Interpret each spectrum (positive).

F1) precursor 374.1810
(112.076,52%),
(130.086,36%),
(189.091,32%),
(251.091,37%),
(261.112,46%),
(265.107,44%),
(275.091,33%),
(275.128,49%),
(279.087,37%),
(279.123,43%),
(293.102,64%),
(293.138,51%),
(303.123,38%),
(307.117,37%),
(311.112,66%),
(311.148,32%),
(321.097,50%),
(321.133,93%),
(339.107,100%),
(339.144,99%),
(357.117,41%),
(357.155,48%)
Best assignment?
The ion is C17H28NO8+. Eluted at 4.3 min.
Fragment ions: 357.155: C17H25O8+; 339.144: C17H23O7+; 321.133: C17H21O6+; 311.112: C15H19O7+; 307.117: C16H19O6+; 303.123: C17H19O5+; 293.138: C16H21O5+; 293.102: C15H17O6+; 279.123: C15H19O5+; 279.087: C14H15O6+; 275.128: C16H19O4+; 275.091: C15H15O5+; 265.107: C14H17O5+; 261.112: C15H17O4+; 189.091: C12H13O2+

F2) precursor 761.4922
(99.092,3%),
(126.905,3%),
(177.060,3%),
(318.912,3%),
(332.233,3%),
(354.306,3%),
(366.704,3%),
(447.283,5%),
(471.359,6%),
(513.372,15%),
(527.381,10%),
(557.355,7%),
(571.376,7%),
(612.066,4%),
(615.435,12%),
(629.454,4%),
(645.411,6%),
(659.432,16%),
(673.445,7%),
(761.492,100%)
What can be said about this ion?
Losses from the precursor: C6H10O4 to 615.435. By mass alone: 99.092 C5H11N2+. No formula scored well. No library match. Eluted at 11.2 min.

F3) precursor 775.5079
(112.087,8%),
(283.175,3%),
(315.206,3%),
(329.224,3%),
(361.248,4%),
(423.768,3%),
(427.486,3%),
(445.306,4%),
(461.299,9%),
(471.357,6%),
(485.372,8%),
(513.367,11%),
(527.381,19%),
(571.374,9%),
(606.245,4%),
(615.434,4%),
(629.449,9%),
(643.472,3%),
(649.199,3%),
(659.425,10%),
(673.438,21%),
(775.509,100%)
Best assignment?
Losses from the precursor: C6H10O4 to 629.449. By mass alone: 112.087 C5H10N3+. No formula scored well. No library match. Eluted at 11.3 min.

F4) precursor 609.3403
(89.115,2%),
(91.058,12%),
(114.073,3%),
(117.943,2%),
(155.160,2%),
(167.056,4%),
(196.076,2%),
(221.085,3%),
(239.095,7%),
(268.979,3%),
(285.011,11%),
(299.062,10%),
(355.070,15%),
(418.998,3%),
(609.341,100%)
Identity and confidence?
Reads as siloxane background ion. Eluted at 12.1 min.

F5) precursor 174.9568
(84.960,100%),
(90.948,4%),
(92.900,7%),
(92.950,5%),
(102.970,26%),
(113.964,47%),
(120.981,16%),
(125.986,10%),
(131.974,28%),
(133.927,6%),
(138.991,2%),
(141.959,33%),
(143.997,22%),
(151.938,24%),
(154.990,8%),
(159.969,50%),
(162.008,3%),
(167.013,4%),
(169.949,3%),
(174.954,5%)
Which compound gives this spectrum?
Reads as inorganic or metal-containing ion. Eluted at 13.1 min.

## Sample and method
Source given for the study: environmental samples
Acquired on: Q Exactive
Study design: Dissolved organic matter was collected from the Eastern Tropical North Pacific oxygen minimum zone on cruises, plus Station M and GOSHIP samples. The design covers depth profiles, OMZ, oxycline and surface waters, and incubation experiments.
Extract: solid phase extraction (PPL), methanol
Material: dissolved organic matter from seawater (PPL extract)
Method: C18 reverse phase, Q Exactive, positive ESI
Data set: Lab ETNP 2017 and 2018
